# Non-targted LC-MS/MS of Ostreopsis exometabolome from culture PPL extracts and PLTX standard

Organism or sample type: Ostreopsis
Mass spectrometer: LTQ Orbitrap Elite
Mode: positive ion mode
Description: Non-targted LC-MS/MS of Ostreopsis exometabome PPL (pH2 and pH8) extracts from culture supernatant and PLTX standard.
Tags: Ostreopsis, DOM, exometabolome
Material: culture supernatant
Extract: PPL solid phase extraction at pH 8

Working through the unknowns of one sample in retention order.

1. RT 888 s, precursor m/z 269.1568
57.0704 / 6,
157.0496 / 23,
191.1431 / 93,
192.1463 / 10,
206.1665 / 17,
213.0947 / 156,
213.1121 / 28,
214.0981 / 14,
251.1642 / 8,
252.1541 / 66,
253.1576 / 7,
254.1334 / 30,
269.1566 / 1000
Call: Neutral losses: C4H8 to 213.0947. C15H25O2S+; most likely C15H24O2S as [M+H]+. No structure assigned.
Chance of each structure for C15H24O2S [M+H]+: 2,6-ditert-butyl-4-methylsulfinylphenol, CS(=O)c1cc(C(C)(C)C)c(O)c(C(C)(C)C)c1: 0.48; other: 0.52

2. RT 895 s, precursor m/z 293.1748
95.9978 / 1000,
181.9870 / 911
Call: Ion formula C17H25O4+; adduct and structure open. This scan alone may not settle the call.

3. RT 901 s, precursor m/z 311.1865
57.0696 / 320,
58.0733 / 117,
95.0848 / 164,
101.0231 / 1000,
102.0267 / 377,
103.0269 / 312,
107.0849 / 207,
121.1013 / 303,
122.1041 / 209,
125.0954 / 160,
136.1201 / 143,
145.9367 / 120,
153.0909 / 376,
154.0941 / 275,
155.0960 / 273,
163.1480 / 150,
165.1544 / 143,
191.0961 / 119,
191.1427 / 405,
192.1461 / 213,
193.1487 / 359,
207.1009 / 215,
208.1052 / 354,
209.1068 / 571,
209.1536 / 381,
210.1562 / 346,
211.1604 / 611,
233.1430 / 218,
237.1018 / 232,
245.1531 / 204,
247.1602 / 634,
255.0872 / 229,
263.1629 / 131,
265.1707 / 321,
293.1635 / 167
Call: Fragments with one fitting formula: 153.0909 C9H13O2+, 101.0231 C4H5O3+, 57.0696 C4H9+.

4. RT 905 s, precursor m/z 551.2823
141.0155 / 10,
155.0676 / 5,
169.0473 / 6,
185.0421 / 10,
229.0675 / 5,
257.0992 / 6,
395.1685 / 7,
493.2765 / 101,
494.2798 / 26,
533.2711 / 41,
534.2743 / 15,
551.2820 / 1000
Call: Neutral losses: H2O to 533.2711. C27H44NaO10+; most likely C27H44O10 as [M+Na]+. No structure assigned.

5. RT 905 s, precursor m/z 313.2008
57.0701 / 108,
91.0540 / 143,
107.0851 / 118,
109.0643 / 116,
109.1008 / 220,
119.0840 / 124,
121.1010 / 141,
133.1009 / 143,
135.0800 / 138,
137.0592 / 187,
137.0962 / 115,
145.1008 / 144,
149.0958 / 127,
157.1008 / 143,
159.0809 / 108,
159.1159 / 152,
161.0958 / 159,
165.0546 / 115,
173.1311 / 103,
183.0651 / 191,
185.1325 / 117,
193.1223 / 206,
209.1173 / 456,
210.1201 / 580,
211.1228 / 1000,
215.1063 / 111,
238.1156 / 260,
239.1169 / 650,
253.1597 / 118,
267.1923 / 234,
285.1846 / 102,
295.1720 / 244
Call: Best ion formula, uncertain: C17H29O5+. Another ion of the same compound would help confirm this.

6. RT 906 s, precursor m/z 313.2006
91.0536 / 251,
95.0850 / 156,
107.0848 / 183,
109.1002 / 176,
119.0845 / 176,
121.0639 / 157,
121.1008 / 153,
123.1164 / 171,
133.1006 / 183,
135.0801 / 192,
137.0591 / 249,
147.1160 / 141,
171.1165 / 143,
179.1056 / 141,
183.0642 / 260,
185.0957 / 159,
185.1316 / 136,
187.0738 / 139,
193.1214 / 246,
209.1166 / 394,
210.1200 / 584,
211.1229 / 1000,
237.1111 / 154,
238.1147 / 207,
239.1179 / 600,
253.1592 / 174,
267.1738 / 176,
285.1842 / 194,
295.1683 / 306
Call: Ion formula C17H29O5+; adduct and structure open. This scan alone may not settle the call.

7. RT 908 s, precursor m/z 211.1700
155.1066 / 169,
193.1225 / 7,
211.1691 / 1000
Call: Neutral losses: C4H8 to 155.1066. Best ion formula, uncertain: C13H23O2+. This scan alone may not settle the call.

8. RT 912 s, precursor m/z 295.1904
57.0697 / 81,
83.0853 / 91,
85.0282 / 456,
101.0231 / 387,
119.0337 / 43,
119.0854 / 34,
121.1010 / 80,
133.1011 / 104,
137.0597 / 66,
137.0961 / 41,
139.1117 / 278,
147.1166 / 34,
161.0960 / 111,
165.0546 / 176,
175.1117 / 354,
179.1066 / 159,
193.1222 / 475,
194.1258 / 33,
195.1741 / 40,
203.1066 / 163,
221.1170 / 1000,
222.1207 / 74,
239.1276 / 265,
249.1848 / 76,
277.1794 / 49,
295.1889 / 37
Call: Neutral losses: C4H8 to 239.1276. C17H27O4+; most likely C17H26O4 as [M+H]+. No structure assigned.

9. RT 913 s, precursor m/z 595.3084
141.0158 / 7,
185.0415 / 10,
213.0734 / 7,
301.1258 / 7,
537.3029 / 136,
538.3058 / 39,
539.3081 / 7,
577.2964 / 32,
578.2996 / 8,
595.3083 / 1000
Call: Neutral losses: H2O to 577.2964. C29H48NaO11+; most likely C29H48O11 as [M+Na]+. No structure assigned.

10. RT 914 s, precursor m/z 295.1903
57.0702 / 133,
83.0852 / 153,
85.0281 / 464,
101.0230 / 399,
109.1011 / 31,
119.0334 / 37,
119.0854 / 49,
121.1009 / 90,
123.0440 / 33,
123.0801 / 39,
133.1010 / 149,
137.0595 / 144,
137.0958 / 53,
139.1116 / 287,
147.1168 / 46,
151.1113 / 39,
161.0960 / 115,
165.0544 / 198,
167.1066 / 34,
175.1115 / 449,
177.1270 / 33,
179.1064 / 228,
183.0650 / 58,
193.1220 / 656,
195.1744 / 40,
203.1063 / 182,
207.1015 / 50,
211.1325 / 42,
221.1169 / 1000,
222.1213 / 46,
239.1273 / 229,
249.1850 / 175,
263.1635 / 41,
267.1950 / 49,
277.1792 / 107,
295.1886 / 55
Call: Neutral losses: H2O to 277.1792, CH2O2 to 249.1850, C4H8 to 239.1273. C17H27O4+; most likely C17H26O4 as [M+H]+. No structure assigned.

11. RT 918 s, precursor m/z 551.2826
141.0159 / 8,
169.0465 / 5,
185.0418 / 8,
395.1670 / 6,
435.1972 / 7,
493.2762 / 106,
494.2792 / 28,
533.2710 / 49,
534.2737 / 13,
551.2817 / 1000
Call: Neutral losses: H2O to 533.2710. C27H44NaO10+; most likely C27H44O10 as [M+Na]+. No structure assigned.

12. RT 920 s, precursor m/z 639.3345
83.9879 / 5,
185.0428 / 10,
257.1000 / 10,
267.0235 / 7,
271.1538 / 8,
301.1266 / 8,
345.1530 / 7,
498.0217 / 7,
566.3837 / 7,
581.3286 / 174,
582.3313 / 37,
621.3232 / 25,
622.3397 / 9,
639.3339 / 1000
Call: Neutral losses: H2O to 621.3232. Best ion formula, uncertain: C31H52NaO12+.

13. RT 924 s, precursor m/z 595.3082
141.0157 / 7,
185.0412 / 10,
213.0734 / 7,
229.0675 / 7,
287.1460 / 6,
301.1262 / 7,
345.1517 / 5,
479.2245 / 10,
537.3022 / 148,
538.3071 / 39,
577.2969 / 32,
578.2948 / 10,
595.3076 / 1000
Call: Neutral losses: H2O to 577.2969. C29H48NaO11+; most likely C29H48O11 as [M+Na]+. No structure assigned.

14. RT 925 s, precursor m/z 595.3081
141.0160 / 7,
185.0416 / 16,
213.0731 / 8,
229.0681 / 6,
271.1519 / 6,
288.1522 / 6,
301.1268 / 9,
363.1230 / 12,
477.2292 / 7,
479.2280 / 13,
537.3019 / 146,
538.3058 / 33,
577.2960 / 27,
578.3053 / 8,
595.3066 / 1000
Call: Neutral losses: H2O to 577.2960. C29H48NaO11+; most likely C29H48O11 as [M+Na]+. No structure assigned.

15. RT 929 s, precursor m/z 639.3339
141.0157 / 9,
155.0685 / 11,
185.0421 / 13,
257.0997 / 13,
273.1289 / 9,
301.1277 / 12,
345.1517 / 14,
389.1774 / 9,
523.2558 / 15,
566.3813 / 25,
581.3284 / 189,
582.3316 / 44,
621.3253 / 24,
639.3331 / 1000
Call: Best ion formula, uncertain: C31H52NaO12+.

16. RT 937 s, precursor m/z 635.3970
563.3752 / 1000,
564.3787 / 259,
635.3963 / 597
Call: C30H60NaO12+; most likely C30H60O12 as [M+Na]+. No structure assigned. Another ion of the same compound would help confirm this.
